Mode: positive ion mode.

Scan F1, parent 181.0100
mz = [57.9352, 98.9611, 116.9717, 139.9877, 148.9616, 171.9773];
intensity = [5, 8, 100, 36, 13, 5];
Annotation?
Likely inorganic or metal-containing ion. tR 10.7 min.

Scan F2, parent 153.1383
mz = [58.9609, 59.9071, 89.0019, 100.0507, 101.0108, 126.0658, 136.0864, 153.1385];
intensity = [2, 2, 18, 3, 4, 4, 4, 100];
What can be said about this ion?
Tentative composition C9H17N2+. This scan alone may not settle the call. tR 10.7 min.

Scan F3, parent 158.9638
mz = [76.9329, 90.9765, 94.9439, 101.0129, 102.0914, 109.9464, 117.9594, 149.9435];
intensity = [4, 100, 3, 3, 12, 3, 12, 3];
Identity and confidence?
Likely inorganic or metal-containing ion. tR 10.7 min.

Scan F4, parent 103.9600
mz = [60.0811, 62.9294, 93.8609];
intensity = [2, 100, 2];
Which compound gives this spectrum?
Likely inorganic or metal-containing ion. This scan alone may not settle the call. tR 10.8 min.

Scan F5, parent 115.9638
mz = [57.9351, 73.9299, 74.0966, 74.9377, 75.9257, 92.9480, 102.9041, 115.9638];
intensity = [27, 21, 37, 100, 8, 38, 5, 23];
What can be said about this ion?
Likely inorganic or metal-containing ion. tR 10.8 min.

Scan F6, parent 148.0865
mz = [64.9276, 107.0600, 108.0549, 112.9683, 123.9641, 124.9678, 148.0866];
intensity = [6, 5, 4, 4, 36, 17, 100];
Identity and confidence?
Tentative composition C8H10N3+. tR 10.8 min.

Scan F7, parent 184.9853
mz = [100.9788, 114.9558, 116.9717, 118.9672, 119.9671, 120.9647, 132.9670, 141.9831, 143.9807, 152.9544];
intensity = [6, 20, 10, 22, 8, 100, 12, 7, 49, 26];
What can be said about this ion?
Likely inorganic or metal-containing ion. tR 10.9 min.

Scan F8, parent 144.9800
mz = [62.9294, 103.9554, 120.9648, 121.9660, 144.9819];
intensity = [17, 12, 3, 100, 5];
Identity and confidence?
Likely inorganic or metal-containing ion. This scan alone may not settle the call. tR 10.9 min.

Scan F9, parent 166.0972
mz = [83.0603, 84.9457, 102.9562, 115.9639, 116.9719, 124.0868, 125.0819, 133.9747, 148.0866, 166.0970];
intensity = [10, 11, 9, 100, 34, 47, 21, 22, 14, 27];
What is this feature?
Tentative composition C8H12N3O+. This scan alone may not settle the call. Much of the strong signal is not assigned to this ion. tR 11.0 min.

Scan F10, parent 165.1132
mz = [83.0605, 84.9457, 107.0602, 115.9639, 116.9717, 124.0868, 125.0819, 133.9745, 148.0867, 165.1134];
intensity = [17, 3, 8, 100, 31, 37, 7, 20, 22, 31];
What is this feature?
The ion is C8H13N4+. This scan alone may not settle the call. Much of the strong signal is not assigned to this ion. tR 11.0 min.

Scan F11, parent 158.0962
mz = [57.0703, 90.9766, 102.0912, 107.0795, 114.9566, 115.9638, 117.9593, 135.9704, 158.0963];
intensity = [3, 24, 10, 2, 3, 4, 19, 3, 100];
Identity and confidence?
Likely inorganic or metal-containing ion. This scan alone may not settle the call. tR 11.0 min.

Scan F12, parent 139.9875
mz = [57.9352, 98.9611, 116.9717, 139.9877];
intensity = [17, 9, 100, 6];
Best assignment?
Likely inorganic or metal-containing ion. tR 11.1 min.

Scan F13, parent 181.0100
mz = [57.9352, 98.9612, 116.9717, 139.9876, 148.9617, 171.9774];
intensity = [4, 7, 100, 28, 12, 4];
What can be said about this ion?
Likely inorganic or metal-containing ion. tR 11.2 min.

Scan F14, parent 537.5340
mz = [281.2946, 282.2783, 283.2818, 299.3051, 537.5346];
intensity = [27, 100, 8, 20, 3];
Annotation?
[M+H]+ of C34H68N2O2; a weak lead is N-[2-(hexadecanoylamino)ethyl]hexadecanamide, CCCCCCCCCCCCCCCC(=O)NCCNC(=O)CCCCCCCCCCCCCCC or something close to it. Class: Fatty Acyls. tR 11.2 min.
Candidates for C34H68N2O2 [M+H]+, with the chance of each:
  N-[2-(hexadecanoylamino)ethyl]hexadecanamide, CCCCCCCCCCCCCCCC(=O)NCCNC(=O)CCCCCCCCCCCCCCC, p=68%
  something else, p=32%

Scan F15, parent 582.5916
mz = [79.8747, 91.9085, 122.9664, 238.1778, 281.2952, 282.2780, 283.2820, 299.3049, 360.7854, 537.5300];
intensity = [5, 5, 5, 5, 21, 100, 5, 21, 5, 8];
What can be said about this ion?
Tentative composition C36H76N3O2+. Another ion of the same compound would help confirm this. tR 11.2 min.

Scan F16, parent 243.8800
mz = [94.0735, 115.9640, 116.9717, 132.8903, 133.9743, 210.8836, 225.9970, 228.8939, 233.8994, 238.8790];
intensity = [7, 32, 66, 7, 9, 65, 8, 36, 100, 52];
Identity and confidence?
Likely inorganic or metal-containing ion. tR 11.2 min.

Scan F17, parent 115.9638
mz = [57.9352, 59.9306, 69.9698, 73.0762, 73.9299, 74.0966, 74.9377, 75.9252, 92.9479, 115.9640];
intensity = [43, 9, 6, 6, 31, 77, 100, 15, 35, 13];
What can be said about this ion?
Likely inorganic or metal-containing ion. tR 11.4 min.

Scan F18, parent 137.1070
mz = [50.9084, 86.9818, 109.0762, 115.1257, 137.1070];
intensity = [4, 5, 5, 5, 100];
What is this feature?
Ion C8H13N2+, likely [M+H]+ of C8H12N2; structure open. tR 11.4 min.

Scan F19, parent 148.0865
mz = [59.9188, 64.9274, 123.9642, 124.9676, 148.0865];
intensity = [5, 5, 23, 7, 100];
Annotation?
Tentative composition C8H10N3+. This scan alone may not settle the call. tR 11.4 min.

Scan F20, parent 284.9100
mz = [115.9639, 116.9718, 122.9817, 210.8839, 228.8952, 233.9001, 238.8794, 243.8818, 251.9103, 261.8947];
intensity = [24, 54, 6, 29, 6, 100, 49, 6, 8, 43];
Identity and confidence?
Likely inorganic or metal-containing ion. tR 11.4 min.

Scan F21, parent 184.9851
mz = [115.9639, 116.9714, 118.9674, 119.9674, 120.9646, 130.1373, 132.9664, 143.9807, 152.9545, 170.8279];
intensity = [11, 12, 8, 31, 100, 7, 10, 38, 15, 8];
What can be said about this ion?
Likely inorganic or metal-containing ion. tR 11.4 min.

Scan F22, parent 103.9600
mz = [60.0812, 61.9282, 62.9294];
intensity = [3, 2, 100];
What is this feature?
Likely inorganic or metal-containing ion. This scan alone may not settle the call. tR 11.4 min.

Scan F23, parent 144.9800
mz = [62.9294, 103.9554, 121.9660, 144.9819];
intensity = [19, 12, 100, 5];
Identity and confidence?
Likely inorganic or metal-containing ion. This scan alone may not settle the call. tR 11.5 min.

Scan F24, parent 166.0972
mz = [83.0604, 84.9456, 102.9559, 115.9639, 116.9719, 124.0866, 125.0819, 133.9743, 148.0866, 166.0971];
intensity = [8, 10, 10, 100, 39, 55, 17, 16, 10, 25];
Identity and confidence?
The ion is C8H12N3O+. This scan alone may not settle the call. Much of the strong signal is not assigned to this ion. tR 11.5 min.

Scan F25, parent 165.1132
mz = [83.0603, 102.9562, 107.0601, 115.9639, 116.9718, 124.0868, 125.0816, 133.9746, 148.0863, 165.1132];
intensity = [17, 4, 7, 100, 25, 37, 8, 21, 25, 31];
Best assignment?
Tentative composition C8H13N4+. Much of the strong signal is not assigned to this ion. tR 11.5 min.

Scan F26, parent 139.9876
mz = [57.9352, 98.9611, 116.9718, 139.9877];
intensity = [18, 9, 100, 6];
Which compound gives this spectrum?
Likely inorganic or metal-containing ion. tR 11.6 min.

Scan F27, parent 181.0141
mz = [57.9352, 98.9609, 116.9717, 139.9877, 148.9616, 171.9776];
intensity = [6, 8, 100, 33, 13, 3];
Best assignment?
Likely inorganic or metal-containing ion. tR 11.7 min.

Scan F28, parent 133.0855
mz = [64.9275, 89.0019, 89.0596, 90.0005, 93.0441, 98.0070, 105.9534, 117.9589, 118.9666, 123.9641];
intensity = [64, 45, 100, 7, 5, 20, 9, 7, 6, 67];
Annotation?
[M+H]+ of C6H12O3; a weak lead is Paraldehyde, CC1OC(C)OC(C)O1 or something close to it. Much of the strong signal is not assigned to this ion. tR 11.7 min.

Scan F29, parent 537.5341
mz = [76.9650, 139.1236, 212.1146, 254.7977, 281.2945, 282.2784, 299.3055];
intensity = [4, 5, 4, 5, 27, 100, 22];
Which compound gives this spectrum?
Peaks explained: 282.2784 C18H36NO+, 281.2945 C18H37N2+. Likely N-[2-(hexadecanoylamino)ethyl]hexadecanamide, CCCCCCCCCCCCCCCC(=O)NCCNC(=O)CCCCCCCCCCCCCCC or a close isomer (C34H68N2O2, [M+H]+). Class: Fatty Acyls. tR 11.7 min.
Candidates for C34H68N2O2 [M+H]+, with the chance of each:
  N-[2-(hexadecanoylamino)ethyl]hexadecanamide, CCCCCCCCCCCCCCCC(=O)NCCNC(=O)CCCCCCCCCCCCCCC, p=72%
  2-hexyl-N-[2-(2-hexyldecanoylamino)ethyl]decanamide, CCCCCCCCC(CCCCCC)C(=O)NCCNC(=O)C(CCCCCC)CCCCCCCC, p=4%
  something else, p=24%

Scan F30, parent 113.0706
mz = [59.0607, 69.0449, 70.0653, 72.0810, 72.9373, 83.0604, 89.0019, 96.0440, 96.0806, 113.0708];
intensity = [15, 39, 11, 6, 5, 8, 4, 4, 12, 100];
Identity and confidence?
Assigned ions: 83.0604 C4H7N2+, 70.0653 C4H8N+, 69.0449 C3H5N2+, 59.0607 C2H7N2+. Ion C5H9N2O+, likely [M+H]+ of C5H8N2O; structure open. tR 11.7 min.
Candidates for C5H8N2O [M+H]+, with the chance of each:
  OCCn1ccnc1, p=17%
  something else, p=83%

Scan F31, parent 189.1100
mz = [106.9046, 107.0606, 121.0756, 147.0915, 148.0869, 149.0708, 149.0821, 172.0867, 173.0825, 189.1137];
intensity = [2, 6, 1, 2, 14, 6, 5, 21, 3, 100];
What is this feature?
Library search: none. No confident formula. Small ions: 121.0756 C7H9N2+, 107.0606 C6H7N2+. tR 11.7 min.

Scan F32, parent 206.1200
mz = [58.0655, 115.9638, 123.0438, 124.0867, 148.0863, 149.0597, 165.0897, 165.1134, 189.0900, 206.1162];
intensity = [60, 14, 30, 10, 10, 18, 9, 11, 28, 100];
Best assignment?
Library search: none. No confident formula. Small ions: 58.0655 C3H8N+. tR 11.8 min.

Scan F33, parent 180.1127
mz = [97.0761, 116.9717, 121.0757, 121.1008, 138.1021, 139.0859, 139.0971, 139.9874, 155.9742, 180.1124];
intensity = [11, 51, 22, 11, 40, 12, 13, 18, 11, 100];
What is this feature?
Tentative composition C9H14N3O+. tR 11.8 min.

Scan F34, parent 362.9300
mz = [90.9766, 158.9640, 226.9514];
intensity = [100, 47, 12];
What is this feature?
Reads as salt cluster ion (C2H9O10SNa6+). tR 11.8 min.

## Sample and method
Sample origin: Mus musculus
MS platform: Q Exactive
Preparation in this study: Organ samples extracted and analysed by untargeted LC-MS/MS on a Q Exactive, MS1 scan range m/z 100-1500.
Sample: sex: female
Project: ABX 3D Mouse Plates 22-28
Keywords: 3DMouse
